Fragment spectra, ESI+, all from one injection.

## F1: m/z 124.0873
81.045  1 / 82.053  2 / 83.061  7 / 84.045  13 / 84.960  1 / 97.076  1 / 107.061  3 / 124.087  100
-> Composition C6H10N3+; not identified further. Likely class: Diazines. Observed at 393 s.
Annotated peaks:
  81.045 C4H5N2+ (loss of C2H5N)
  83.061 C4H7N2+ (loss of C2H3N)
  97.076 C5H9N2+ (loss of HCN)
  107.061 C6H7N2+ (loss of NH3)
  124.087 C6H10N3+ precursor

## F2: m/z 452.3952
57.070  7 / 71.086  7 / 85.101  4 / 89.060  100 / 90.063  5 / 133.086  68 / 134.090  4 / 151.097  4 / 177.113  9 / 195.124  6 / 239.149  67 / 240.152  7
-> Likely CCCCCCCCCCCCCCOCCOCCOCCOCCOCCO or a close isomer (C24H50O6, [M+NH4]+). Likely class: Organooxygen compounds. Observed at 395 s.
Annotated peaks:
  57.070 C4H9+
  71.086 C5H11+
  85.101 C6H13+
  151.097 C6H15O4+
  195.124 C8H19O5+
  239.149 C10H23O6+
Possible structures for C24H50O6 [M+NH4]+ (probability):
  CCCCCCCCCCCCCCOCCOCCOCCOCCOCCO: 0.74
  not listed: 0.26

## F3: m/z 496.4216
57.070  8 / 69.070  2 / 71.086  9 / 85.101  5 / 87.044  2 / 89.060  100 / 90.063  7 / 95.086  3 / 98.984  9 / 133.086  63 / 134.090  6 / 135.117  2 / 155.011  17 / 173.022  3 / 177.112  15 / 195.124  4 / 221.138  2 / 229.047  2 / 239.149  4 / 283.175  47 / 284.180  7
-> [M+NH4]+ of C26H54O7; a weak lead is 3,6,9,12,15,18-Hexaoxadotriacontan-1-ol, CCCCCCCCCCCCCCOCCOCCOCCOCCOCCOCCO or something close to it. Likely class: Organooxygen compounds. Observed at 395 s.
Annotated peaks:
  57.070 C4H9+
  71.086 C5H11+
  85.101 C6H13+
  239.149 C10H23O6+
  283.175 C12H27O7+
Possible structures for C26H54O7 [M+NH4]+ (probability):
  3,6,9,12,15,18-Hexaoxadotriacontan-1-ol, CCCCCCCCCCCCCCOCCOCCOCCOCCOCCOCCO: 0.53
  CCCCCCCCCCCCCCC(O)COCCOCCOCCOCCOCCO: 0.04
  not listed: 0.43

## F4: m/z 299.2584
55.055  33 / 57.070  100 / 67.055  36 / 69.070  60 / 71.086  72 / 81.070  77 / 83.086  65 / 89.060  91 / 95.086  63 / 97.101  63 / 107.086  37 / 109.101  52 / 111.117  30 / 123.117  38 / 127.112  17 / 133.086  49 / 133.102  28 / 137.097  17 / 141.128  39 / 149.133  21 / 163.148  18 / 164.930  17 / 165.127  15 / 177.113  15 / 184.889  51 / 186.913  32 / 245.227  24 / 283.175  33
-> Likely formula C18H34O3 ([M+H]+, ion C18H35O3+). Observed at 395 s.
Annotated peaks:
  55.055 C4H7+
  57.070 C4H9+
  67.055 C5H7+
  69.070 C5H9+
  71.086 C5H11+
  81.070 C6H9+
  83.086 C6H11+
  95.086 C7H11+
  97.101 C7H13+
  107.086 C8H11+
  109.101 C8H13+
  111.117 C8H15+
  123.117 C9H15+
  127.112 C8H15O+
  133.102 C10H13+
  137.097 C9H13O+
  141.128 C9H17O+
  149.133 C11H17+
  163.148 C12H19+
  245.227 C18H29+ (loss of 3 H2O)
Possible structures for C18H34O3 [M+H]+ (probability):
  FA 18:1+1O, CCCCCCCCC1OC1CCCCCCCC(=O)O: 0.06
  10-Oxooctadecanoic acid, CCCCCCCCC(=O)CCCCCCCCC(=O)O: 0.04
  not listed: 0.90

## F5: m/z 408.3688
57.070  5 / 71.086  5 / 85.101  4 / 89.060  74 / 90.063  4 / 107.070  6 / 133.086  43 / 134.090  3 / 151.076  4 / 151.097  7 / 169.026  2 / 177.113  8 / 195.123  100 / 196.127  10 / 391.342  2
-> [M+NH4]+ of C22H46O5; a weak lead is 2-[2-[2-(2-tetradecoxyethoxy)ethoxy]ethoxy]ethanol, CCCCCCCCCCCCCCOCCOCCOCCOCCO or something close to it. Likely class: Organooxygen compounds. Observed at 397 s.
Annotated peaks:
  57.070 C4H9+
  71.086 C5H11+
  85.101 C6H13+
  107.070 C4H11O3+
  151.097 C6H15O4+
  195.123 C8H19O5+
Possible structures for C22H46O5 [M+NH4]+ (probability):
  2-[2-[2-(2-tetradecoxyethoxy)ethoxy]ethoxy]ethanol, CCCCCCCCCCCCCCOCCOCCOCCOCCO: 0.63
  not listed: 0.37

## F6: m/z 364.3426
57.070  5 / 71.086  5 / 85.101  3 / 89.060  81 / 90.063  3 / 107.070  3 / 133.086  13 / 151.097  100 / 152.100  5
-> [M+NH4]+ of C20H42O4; a weak lead is 2-[2-(2-tetradecoxyethoxy)ethoxy]ethanol, CCCCCCCCCCCCCCOCCOCCOCCO or something close to it. Likely class: Organooxygen compounds. Observed at 398 s.
Annotated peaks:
  57.070 C4H9+
  71.086 C5H11+
  151.097 C6H15O4+
Possible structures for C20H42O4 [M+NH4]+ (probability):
  2-[2-(2-tetradecoxyethoxy)ethoxy]ethanol, CCCCCCCCCCCCCCOCCOCCOCCO: 0.60
  not listed: 0.40

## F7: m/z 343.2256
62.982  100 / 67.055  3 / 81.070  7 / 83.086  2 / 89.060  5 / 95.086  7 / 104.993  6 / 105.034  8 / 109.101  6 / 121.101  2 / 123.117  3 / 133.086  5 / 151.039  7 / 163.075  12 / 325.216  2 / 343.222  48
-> Tentative composition C20H32NaO3+. This scan alone may not settle the call. Some main peaks are unassigned, so the spectrum may be mixed. Observed at 398 s.

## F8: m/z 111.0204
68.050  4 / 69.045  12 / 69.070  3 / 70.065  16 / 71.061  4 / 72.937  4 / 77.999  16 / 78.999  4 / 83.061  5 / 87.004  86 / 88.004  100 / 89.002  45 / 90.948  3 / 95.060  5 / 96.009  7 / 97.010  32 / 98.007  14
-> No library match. No confident formula. Observed at 400 s.

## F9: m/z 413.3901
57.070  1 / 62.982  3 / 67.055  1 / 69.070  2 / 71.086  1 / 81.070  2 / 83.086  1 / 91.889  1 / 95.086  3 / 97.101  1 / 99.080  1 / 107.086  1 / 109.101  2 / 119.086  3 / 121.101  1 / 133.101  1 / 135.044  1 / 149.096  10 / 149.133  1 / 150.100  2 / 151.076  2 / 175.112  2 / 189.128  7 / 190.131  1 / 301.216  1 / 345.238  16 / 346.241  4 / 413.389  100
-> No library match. No confident formula. Fragments with one fitting formula: 151.076 C9H11O2+, 149.133 C11H17+, 149.096 C10H13O+, 133.101 C10H13+, 121.101 C9H13+, 119.086 C9H11+, 109.101 C8H13+, 107.086 C8H11+, 99.080 C6H11O+, 97.101 C7H13+, 95.086 C7H11+, 83.086 C6H11+, 81.070 C6H9+, 71.086 C5H11+, 69.070 C5H9+, 67.055 C5H7+, 57.070 C4H9+. Observed at 404 s.

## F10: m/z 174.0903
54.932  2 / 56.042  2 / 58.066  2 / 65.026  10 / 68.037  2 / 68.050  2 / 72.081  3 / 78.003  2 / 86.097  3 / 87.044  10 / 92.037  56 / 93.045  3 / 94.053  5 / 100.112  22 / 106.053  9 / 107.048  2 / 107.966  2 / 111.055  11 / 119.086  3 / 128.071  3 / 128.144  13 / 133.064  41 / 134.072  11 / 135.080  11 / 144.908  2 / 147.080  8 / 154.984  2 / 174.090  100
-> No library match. No confident formula. Losses from the precursor: HCN to 147.080. Fragments with one fitting formula: 134.072 C7H8N3+, 119.086 C9H11+, 100.112 C6H14N+, 86.097 C5H12N+, 72.081 C4H10N+. Observed at 407 s.

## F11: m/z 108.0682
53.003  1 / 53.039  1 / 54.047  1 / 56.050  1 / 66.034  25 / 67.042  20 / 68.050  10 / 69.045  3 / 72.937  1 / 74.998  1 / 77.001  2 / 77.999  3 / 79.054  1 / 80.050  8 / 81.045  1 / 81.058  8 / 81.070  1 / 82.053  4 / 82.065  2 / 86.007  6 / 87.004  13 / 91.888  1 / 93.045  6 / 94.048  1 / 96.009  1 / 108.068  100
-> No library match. No confident formula. Losses from the precursor: HCN to 81.058. Fragments with one fitting formula: 93.045 C5H5N2+, 81.045 C4H5N2+, 80.050 C5H6N+, 69.045 C3H5N2+, 68.050 C4H6N+, 66.034 C4H4N+. Observed at 409 s.

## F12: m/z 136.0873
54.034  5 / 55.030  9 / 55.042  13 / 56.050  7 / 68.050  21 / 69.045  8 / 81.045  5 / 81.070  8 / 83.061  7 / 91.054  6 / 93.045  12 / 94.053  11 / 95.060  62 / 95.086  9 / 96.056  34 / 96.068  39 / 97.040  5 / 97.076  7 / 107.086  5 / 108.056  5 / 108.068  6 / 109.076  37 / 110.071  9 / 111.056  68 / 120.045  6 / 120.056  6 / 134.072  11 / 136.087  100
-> Tentative composition C7H10N3+. Observed at 412 s.
Annotated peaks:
  54.034 C3H4N+ (loss of C4H6N2)
  55.030 C2H3N2+ (loss of C5H7N)
  56.050 C3H6N+ (loss of C4H4N2)
  68.050 C4H6N+ (loss of C3H4N2)
  69.045 C3H5N2+ (loss of C4H5N)
  81.045 C4H5N2+ (loss of C3H5N)
  81.070 C6H9+ (loss of CHN3)
  83.061 C4H7N2+ (loss of C3H3N)
  93.045 C5H5N2+ (loss of C2H5N)
  94.053 C5H6N2+•
  95.060 C5H7N2+ (loss of C2H3N)
  96.056 C4H6N3+ (loss of C3H4)
  97.076 C5H9N2+ (loss of C2HN)
  108.056 C5H6N3+ (loss of C2H4)
  109.076 C6H9N2+ (loss of HCN)
  110.071 C5H8N3+ (loss of C2H2)
  120.056 C6H6N3+ (loss of CH4)
  136.087 C7H10N3+ precursor

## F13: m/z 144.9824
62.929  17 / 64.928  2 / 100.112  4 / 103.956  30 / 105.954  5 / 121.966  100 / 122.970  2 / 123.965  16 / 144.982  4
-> Likely inorganic or metal-containing ion. Observed at 413 s.

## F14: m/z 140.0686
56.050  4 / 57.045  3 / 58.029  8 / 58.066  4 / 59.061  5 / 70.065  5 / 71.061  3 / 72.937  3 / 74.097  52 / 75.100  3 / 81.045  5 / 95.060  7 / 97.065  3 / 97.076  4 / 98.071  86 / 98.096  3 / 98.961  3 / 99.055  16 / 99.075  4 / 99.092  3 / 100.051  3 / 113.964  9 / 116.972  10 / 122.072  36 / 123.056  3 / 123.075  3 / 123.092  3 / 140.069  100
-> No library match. No confident formula. Fragments with one fitting formula: 99.055 C4H7N2O+, 98.071 C4H8N3+, 95.060 C5H7N2+, 81.045 C4H5N2+, 70.065 C4H8N+, 59.061 C2H7N2+, 58.029 C2H4NO+, 56.050 C3H6N+. Observed at 413 s.

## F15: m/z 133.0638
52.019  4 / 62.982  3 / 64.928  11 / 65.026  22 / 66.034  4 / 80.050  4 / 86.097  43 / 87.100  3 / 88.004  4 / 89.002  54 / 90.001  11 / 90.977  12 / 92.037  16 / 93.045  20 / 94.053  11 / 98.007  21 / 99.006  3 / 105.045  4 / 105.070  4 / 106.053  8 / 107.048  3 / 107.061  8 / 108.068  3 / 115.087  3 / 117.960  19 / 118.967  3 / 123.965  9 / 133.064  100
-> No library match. No confident formula. Losses from the precursor: HCN to 106.053. Fragments with one fitting formula: 105.070 C8H9+, 105.045 C6H5N2+, 93.045 C5H5N2+, 86.097 C5H12N+, 66.034 C4H4N+. Commonly read as 86.097 (leucine or isoleucine immonium), though other structures fit. Observed at 415 s.

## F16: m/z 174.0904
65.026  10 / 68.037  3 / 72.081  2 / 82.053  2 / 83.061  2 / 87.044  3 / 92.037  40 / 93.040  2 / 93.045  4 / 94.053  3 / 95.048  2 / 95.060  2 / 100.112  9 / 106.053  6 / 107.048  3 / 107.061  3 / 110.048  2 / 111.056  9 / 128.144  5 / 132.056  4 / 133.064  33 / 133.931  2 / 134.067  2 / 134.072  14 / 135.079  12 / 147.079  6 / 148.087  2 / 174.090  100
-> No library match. No confident formula. Losses from the precursor: HCN to 147.079. Fragments with one fitting formula: 134.072 C7H8N3+, 132.056 C7H6N3+, 107.061 C6H7N2+, 100.112 C6H14N+. Observed at 418 s.

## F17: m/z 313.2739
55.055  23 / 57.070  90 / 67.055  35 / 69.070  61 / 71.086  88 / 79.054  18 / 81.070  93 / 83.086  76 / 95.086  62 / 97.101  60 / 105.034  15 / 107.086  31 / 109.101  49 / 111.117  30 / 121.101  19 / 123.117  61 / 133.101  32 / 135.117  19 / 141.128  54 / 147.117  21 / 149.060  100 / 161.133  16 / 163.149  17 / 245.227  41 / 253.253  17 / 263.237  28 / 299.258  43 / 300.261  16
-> Composition C19H37O3+; not identified further. Likely class: Fatty Acyls. Observed at 421 s.
Annotated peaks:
  55.055 C4H7+
  57.070 C4H9+
  67.055 C5H7+
  69.070 C5H9+
  71.086 C5H11+
  79.054 C6H7+
  81.070 C6H9+
  83.086 C6H11+
  95.086 C7H11+
  97.101 C7H13+
  107.086 C8H11+
  109.101 C8H13+
  111.117 C8H15+
  121.101 C9H13+
  123.117 C9H15+
  133.101 C10H13+
  135.117 C10H15+
  141.128 C9H17O+
  147.117 C11H15+
  161.133 C12H17+
  163.149 C12H19+
  245.227 C18H29+ (loss of CH8O3)
  253.253 C17H33O+ (loss of C2H4O2)
  263.237 C18H31O+ (loss of CH6O2)
  299.258 C18H35O3+ (loss of CH2)

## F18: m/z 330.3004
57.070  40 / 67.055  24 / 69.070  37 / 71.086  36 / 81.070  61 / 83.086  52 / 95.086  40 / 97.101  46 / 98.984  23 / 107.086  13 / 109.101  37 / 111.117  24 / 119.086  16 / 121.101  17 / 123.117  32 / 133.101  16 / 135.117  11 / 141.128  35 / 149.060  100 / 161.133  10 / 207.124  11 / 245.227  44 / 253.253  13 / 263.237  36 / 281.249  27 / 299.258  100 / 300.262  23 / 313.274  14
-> Composition C19H40NO3+; not identified further. Likely class: Fatty Acyls. Observed at 421 s.
Annotated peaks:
  57.070 C4H9+
  67.055 C5H7+
  69.070 C5H9+
  71.086 C5H11+
  81.070 C6H9+
  83.086 C6H11+
  95.086 C7H11+
  97.101 C7H13+
  107.086 C8H11+
  109.101 C8H13+
  111.117 C8H15+
  119.086 C9H11+
  121.101 C9H13+
  123.117 C9H15+
  133.101 C10H13+
  135.117 C10H15+
  141.128 C9H17O+
  161.133 C12H17+
  245.227 C18H29+ (loss of CH11NO3)
  253.253 C17H33O+ (loss of C2H7NO2)
  263.237 C18H31O+ (loss of CH9NO2)
  281.249 C18H33O2+ (loss of CH7NO)
  299.258 C18H35O3+ (loss of CH5N)
  313.274 C19H37O3+ (loss of NH3)

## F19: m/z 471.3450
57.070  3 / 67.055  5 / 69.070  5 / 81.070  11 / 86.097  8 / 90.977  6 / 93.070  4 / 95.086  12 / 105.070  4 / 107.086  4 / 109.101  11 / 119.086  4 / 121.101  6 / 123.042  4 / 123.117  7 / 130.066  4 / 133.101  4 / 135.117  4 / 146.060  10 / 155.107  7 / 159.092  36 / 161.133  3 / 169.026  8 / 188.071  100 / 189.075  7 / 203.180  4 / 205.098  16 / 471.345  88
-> Tentative composition C28H48NaO4+. This ion alone may not settle the call. Observed at 423 s.

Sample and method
Organism: Homo sapiens
Mass spectrometer: Q Exactive
Study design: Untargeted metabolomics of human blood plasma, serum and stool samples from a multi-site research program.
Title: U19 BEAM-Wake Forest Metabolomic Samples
Keywords: Serum, Plasma, Fecal
